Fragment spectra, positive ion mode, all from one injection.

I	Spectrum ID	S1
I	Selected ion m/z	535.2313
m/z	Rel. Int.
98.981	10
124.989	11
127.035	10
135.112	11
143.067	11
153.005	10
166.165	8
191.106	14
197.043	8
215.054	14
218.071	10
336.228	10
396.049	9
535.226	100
Ion formula probably C29H36NaO8+. This ion alone may not settle the call. Eluted at 5.7 min.

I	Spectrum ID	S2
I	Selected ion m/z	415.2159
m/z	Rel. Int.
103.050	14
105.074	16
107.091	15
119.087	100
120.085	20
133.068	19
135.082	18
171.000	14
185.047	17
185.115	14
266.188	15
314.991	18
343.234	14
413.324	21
Ion formula probably C24H31O6+. A better scan would help confirm this. Some main peaks are unassigned, so the spectrum may be mixed. Eluted at 5.2 min.

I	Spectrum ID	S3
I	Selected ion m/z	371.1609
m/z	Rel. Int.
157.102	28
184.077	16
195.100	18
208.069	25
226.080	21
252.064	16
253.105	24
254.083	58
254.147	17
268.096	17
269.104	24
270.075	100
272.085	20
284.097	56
Ion formula probably C20H23N2O5+. A better scan would help confirm this. (p = 0.81). Eluted at 5.6 min.
Assigned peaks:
- 270.075 C15H12NO4+ loss of C5H11NO
- 269.104 C19H13N2+ loss of CH10O5
- 268.096 C16H14NO3+ loss of C4H9NO2
- 253.105 C13H17O5+ loss of C7H6N2
- 252.064 C15H10NO3+ loss of C5H13NO2
- 195.100 C11H15O3+ loss of C9H8N2O2
- 184.077 C12H10NO+ loss of C8H13NO4
- 157.102 C12H13+

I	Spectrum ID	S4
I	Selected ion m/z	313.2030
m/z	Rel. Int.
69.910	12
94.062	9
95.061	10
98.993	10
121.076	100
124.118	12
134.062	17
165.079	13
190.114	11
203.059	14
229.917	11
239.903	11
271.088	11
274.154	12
C18H25N4O+; most likely C18H24N4O as [M+H]+. No structure assigned. Some main peaks are unassigned, so the spectrum may be mixed. Eluted at 4.2 min.

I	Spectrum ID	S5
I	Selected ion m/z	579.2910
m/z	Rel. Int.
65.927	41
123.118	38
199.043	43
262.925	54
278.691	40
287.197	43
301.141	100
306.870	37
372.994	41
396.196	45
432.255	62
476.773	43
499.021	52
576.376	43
Ion formula probably C32H44NaO8+. A better scan would help confirm this. Some main peaks are unassigned, so the spectrum may be mixed. Eluted at 6.2 min.

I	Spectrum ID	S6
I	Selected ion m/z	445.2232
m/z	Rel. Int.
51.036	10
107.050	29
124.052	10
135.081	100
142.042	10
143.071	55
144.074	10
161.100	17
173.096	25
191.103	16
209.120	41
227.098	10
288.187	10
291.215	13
C25H33O7+; most likely C25H32O7 as [M+H]+. No structure assigned. Class: Benzene and substituted derivatives. (p = 0.75). Eluted at 4.9 min.
Assigned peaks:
- 173.096 C12H13O+
- 143.071 C7H11O3+
- 135.081 C9H11O+
- 107.050 C7H7O+
Structure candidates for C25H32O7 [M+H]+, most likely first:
- C=C(C)C(=O)OCC(O)COc1ccc(C(C)(C)c2ccc(OCC(O)CO)cc2)cc1 (in silico) 0.11
- C=CC(=O)OCC(O)COc1ccc(C(C)(C)c2ccc(OCC(O)COC)cc2)cc1 0.03
- not listed 0.86

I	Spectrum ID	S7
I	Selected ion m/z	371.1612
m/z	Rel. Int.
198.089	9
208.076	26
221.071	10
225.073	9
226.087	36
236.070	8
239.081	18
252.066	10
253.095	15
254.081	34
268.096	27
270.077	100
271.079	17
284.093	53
Ion formula probably C20H23N2O5+. A better scan would help confirm this. (p = 0.75). Eluted at 5.5 min.
Assigned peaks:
- 284.093 C16H14NO4+ loss of C4H9NO
- 270.077 C15H12NO4+ loss of C5H11NO
- 268.096 C16H14NO3+ loss of C4H9NO2
- 254.081 C15H12NO3+ loss of C5H11NO2
- 253.095 C15H13N2O2+ loss of C5H10O3
- 252.066 C15H10NO3+ loss of C5H13NO2
- 239.081 C14H11N2O2+ loss of C6H12O3
- 236.070 C15H10NO2+ loss of C5H13NO3
- 226.087 C14H12NO2+ loss of C6H11NO3
- 225.073 C11H13O5+ loss of C9H10N2
- 221.071 C14H9N2O+ loss of C6H14O4
- 208.076 C14H10NO+ loss of C6H13NO4
- 198.089 C13H12NO+ loss of C7H11NO4

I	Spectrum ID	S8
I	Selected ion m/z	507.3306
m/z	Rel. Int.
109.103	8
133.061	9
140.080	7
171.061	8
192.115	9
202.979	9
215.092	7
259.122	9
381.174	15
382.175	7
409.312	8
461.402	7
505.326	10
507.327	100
Ion formula probably C29H47O7+. A better scan would help confirm this. Eluted at 6.2 min.

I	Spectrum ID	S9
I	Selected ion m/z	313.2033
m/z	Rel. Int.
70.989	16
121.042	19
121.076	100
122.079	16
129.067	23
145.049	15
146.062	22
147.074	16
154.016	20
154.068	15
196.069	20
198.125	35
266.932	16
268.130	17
Ion formula probably C18H25N4O+. A better scan would help confirm this. Some main peaks are unassigned, so the spectrum may be mixed. Eluted at 4.3 min.

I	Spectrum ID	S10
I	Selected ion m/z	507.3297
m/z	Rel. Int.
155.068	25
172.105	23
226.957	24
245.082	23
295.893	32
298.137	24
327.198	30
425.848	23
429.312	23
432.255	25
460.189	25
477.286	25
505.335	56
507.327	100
Ion formula probably C29H47O7+. A better scan would help confirm this. Some main peaks are unassigned, so the spectrum may be mixed. Eluted at 6.3 min.

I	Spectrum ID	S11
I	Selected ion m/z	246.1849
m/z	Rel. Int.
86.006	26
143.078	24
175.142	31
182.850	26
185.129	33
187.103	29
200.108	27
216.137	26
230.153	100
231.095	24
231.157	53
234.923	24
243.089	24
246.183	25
Ion formula probably C16H24NO+. A better scan would help confirm this. Some main peaks are unassigned, so the spectrum may be mixed. Eluted at 6.5 min.

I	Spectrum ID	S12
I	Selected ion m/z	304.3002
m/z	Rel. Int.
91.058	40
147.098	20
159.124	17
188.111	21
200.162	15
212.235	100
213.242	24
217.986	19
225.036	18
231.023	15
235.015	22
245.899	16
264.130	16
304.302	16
Ion formula probably C21H38N+. Some main peaks are unassigned, so the spectrum may be mixed. Eluted at 5.4 min.

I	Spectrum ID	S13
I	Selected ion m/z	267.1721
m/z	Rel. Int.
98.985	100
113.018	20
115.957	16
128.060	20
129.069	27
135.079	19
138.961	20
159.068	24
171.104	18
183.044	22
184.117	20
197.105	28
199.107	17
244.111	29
Composition C12H28O4P+; not identified further. A better scan would help confirm this. Some main peaks are unassigned, so the spectrum may be mixed. Eluted at 5.7 min.

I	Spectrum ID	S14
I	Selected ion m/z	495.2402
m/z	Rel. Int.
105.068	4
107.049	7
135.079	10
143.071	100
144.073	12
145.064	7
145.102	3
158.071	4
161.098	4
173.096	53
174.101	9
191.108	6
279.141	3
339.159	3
Tentatively C=C(C)C(=O)OCC(O)COc1ccc(C(C)(C)c2ccc(OCC(O)COC(=O)C(=C)C)cc2)cc1 (C29H36O8, [M+H-H2O]+). (p = 0.61). Eluted at 5.7 min.
Assigned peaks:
- 191.108 C12H15O2+
- 173.096 C12H13O+
- 145.064 C10H9O+
- 143.071 C7H11O3+
- 135.079 C9H11O+
- 107.049 C7H7O+
- 105.068 C8H9+
Structure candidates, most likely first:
- C=C(C)C(=O)OCC(O)COc1ccc(C(C)(C)c2ccc(OCC(O)COC(=O)C(=C)C)cc2)cc1 as [M+H-H2O]+ 0.61
- C=C(C)C(=O)OCC(O)COc1ccccc1C(CC)c1ccccc1OCC(O)COC(=O)C(=C)C as [M+H-H2O]+ 0.05
- C=C(C)C(=O)OCC(O)COc1ccc(C(C)(C)c2ccccc2OCC(O)COC(=O)C(=C)C)cc1 as [M+H-H2O]+ 0.04
- C=C(C)C(=O)OCC=COc1ccc(C(C)(C)c2ccc(OCC(O)COC(=O)C(=C)C)cc2)cc1 as [M+H]+ (in silico) 0.03
- C=C(C)C(=O)OCC(O)COc1ccc(C(CC)c2ccc(OCC(O)COC(=O)C(=C)C)cc2)cc1 as [M+H-H2O]+ 0.03
- not listed 0.24

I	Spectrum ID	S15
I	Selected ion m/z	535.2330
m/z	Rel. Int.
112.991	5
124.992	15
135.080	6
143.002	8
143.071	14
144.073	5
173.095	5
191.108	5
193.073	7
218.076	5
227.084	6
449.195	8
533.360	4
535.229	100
Ion formula probably C29H36NaO8+. This ion alone may not settle the call. (p = 0.87). Eluted at 5.7 min.
Assigned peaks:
- 535.229 C29H36NaO8+ precursor
- 191.108 C12H15O2+
- 143.071 C7H11O3+
- 135.080 C9H11O+

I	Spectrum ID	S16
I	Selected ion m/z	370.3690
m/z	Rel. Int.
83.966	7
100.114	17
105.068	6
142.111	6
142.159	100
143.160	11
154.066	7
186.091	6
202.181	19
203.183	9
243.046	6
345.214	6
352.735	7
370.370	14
Ion formula probably C23H48NO2+. (p = 0.84). Eluted at 6.0 min.
Assigned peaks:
- 370.370 C23H48NO2+ precursor
- 202.181 C11H24NO2+ loss of C12H24
- 142.159 C9H20N+
- 105.068 C8H9+
- 100.114 C6H14N+

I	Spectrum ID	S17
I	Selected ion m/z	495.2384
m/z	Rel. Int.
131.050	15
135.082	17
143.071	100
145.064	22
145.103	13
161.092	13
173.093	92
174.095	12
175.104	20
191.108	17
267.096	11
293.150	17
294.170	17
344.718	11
[M+H-H2O]+ of C29H36O8; probably C=C(C)C(=O)OCC(O)COc1ccc(C(C)(C)c2ccc(OCC(O)COC(=O)C(=C)C)cc2)cc1 or a near isomer. (p = 0.89). Eluted at 5.7 min.
Assigned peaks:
- 293.150 C20H21O2+
- 191.108 C12H15O2+
- 145.064 C10H9O+
- 143.071 C7H11O3+
- 135.082 C9H11O+
- 131.050 C9H7O+
Structure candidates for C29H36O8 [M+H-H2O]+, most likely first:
- C=C(C)C(=O)OCC(O)COc1ccc(C(C)(C)c2ccc(OCC(O)COC(=O)C(=C)C)cc2)cc1 0.34
- not listed 0.66

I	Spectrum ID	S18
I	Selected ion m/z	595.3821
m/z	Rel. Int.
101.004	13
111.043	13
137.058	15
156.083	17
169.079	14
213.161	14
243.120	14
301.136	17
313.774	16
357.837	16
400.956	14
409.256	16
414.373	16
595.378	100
Ion formula probably C33H55O9+. A better scan would help confirm this. Some main peaks are unassigned, so the spectrum may be mixed. Eluted at 6.2 min.

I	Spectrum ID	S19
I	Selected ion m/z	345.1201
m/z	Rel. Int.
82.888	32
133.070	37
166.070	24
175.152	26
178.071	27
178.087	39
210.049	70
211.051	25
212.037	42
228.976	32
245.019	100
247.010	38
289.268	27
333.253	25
Tentatively Clorotepine, CN1CCN(C2Cc3ccccc3Sc3ccc(Cl)cc32)CC1 (C19H21ClN2S, [M+H]+). Some main peaks are unassigned, so the spectrum may be mixed. Eluted at 4.5 min.

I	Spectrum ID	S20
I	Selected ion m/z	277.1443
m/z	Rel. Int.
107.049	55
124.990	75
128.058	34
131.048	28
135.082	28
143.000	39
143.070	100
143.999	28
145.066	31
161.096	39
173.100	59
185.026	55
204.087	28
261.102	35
Ion formula probably C16H21O4+. Some main peaks are unassigned, so the spectrum may be mixed. Eluted at 5.8 min.

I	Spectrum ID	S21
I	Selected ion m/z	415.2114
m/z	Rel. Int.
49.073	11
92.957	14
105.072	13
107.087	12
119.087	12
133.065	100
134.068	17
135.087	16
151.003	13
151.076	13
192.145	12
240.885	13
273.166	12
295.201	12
Ion formula probably C24H31O6+. (p = 0.54). Eluted at 5.5 min.
Assigned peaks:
- 151.076 C9H11O2+
- 133.065 C9H9O+
- 119.087 C9H11+
Structure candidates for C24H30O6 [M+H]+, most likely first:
- CCc1ccc(C2OC3COC(c4ccc(CC)cc4)OC3C(C(O)CO)O2)cc1 0.20
- not listed 0.80

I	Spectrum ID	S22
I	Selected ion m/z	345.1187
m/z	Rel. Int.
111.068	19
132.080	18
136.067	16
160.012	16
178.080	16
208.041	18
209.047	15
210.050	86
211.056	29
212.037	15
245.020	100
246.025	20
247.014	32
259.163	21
Tentatively Clorotepine, CN1CCN(C2Cc3ccccc3Sc3ccc(Cl)cc32)CC1 (C19H21ClN2S, [M+H]+). Class: Benzothiazepines. (p = 0.61). Eluted at 4.4 min.
Assigned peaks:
- 245.020 C14H10ClS+ loss of C5H12N2
- 211.056 C14H11S+ loss of C5H11ClN2
- 132.080 C9H10N+
Structure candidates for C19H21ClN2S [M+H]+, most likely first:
- Clorotepine, CN1CCN(C2Cc3ccccc3Sc3ccc(Cl)cc32)CC1 0.61
- CN1CCN(C2Cc3ccccc3Sc3cc(Cl)ccc32)CC1 0.10
- CN1CCN(C2Cc3ccc(Cl)cc3Sc3ccccc32)CC1 0.06
- CN1CCN(C2Cc3cc(Cl)ccc3Sc3ccccc32)CC1 0.04
- not listed 0.19

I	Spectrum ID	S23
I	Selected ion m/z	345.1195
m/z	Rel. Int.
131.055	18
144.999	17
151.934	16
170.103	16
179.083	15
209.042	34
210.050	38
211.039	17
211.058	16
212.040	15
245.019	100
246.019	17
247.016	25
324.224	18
Tentatively Clorotepine, CN1CCN(C2Cc3ccccc3Sc3ccc(Cl)cc32)CC1 (C19H21ClN2S, [M+H]+). Class: Benzothiazepines. (p = 0.61). Eluted at 4.4 min.
Assigned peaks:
- 245.019 C14H10ClS+ loss of C5H12N2
- 211.058 C14H11S+ loss of C5H11ClN2
- 209.042 C14H9S+ loss of C5H13ClN2
- 179.083 C14H11+ loss of C5H11ClN2S
Structure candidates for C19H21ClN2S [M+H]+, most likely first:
- Clorotepine, CN1CCN(C2Cc3ccccc3Sc3ccc(Cl)cc32)CC1 0.61
- CN1CCN(C2Cc3ccccc3Sc3cc(Cl)ccc32)CC1 0.08
- CN1CCN(C2Cc3cc(Cl)ccc3Sc3ccccc32)CC1 0.03
- not listed 0.28

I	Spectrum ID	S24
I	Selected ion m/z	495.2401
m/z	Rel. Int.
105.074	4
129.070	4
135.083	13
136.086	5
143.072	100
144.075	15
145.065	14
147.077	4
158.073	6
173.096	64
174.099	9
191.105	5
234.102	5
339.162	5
Tentatively C=C(C)C(=O)OCC(O)COc1ccc(C(C)(C)c2ccc(OCC(O)COC(=O)C(=C)C)cc2)cc1 (C29H36O8, [M+H-H2O]+). Class: Benzene and substituted derivatives. (p = 0.60). Eluted at 5.7 min.
Assigned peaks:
- 191.105 C12H15O2+
- 173.096 C12H13O+
- 145.065 C10H9O+
- 143.072 C7H11O3+
- 129.070 C10H9+
Structure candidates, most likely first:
- C=C(C)C(=O)OCC(O)COc1ccc(C(C)(C)c2ccc(OCC(O)COC(=O)C(=C)C)cc2)cc1 as [M+H-H2O]+ 0.60
- C=C(C)C(=O)OCC(O)COc1ccccc1C(CC)c1ccccc1OCC(O)COC(=O)C(=C)C as [M+H-H2O]+ 0.05
- C=C(C)C(=O)OCC(O)COc1ccc(C(C)(C)c2ccccc2OCC(O)COC(=O)C(=C)C)cc1 as [M+H-H2O]+ 0.04
- C=C(C)C(=O)OCC=COc1ccc(C(C)(C)c2ccc(OCC(O)COC(=O)C(=C)C)cc2)cc1 as [M+H]+ (in silico) 0.03
- C=C(C)C(=O)OCC(O)COc1ccc(C(CC)c2ccc(OCC(O)COC(=O)C(=C)C)cc2)cc1 as [M+H-H2O]+ 0.03
- not listed 0.25

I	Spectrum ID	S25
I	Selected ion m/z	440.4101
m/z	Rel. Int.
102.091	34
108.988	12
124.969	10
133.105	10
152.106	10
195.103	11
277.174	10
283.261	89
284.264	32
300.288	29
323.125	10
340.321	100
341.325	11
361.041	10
C27H54NO3+; most likely C27H53NO3 as [M+H]+. No structure assigned. A better scan would help confirm this. (p = 0.86). Eluted at 6.0 min.
Assigned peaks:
- 340.321 C21H42NO2+ loss of C6H12O
- 300.288 C18H38NO2+ loss of C9H16O
- 283.261 C18H35O2+ loss of C9H19NO
- 152.106 C9H14NO+
- 102.091 C5H12NO+
Structure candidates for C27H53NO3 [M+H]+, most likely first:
- CCCCCCCCCCCCCCCC(=O)OCCN1C(C)(C)CC(O)CC1(C)C (in silico) 0.16
- not listed 0.84

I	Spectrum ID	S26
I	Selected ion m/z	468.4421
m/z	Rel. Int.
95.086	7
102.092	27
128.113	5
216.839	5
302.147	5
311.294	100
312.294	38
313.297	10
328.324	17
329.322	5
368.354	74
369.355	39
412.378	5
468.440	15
Tentatively CCCCCCCCCCCCCCCCCC(=O)OCCN1C(C)(C)CC(O)CC1(C)C or a related isomer (C29H57NO3, [M+H]+). Class: Fatty Acyls. (p = 0.60). Eluted at 6.4 min.
Assigned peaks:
- 468.440 C29H58NO3+ precursor
- 412.378 C25H50NO3+ loss of C4H8
- 369.355 C27H45+ loss of C2H13NO3
- 368.354 C23H46NO2+ loss of C6H12O
- 311.294 C20H39O2+ loss of C9H19NO
- 102.092 C5H12NO+
- 95.086 C7H11+
Structure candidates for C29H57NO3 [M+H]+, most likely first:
- CCCCCCCCCCCCCCCCCC(=O)OCCN1C(C)(C)CC(O)CC1(C)C 0.60
- not listed 0.40

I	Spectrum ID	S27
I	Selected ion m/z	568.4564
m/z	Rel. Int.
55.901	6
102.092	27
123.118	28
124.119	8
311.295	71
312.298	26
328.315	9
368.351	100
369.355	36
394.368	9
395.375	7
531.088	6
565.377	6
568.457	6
C33H62NO6+; most likely C33H61NO6 as [M+H]+. No structure assigned. (p = 0.85). Eluted at 6.5 min.
Assigned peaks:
- 568.457 C33H62NO6+ precursor
- 394.368 C25H48NO2+ loss of C8H14O4
- 368.351 C23H46NO2+
- 311.295 C20H39O2+
- 123.118 C9H15+
- 102.092 C5H12NO+
Structure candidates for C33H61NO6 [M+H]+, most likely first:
- CCCCCCCCCCCCCCCCCC(=O)OCCN1C(C)(C)CC(OC(=O)CCC(=O)O)CC1(C)C (in silico) 0.22
- not listed 0.78

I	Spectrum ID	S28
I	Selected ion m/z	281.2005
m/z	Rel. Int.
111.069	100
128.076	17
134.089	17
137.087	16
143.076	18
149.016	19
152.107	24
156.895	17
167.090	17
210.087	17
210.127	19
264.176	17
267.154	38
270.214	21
Ion formula probably C19H25N2+. A better scan would help confirm this. Some main peaks are unassigned, so the spectrum may be mixed. Eluted at 4.5 min.

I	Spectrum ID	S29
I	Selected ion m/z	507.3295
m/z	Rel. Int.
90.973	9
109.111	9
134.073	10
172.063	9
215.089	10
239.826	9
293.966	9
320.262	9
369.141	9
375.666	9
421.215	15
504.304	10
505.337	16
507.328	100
Ion formula probably C29H47O7+. A better scan would help confirm this. Eluted at 6.2 min.

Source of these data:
Instrument: maXis
Extract: methanol
Run type: standard
Dose: 10 µM
Project: NIH Pharmacologically Active Library
MassIVE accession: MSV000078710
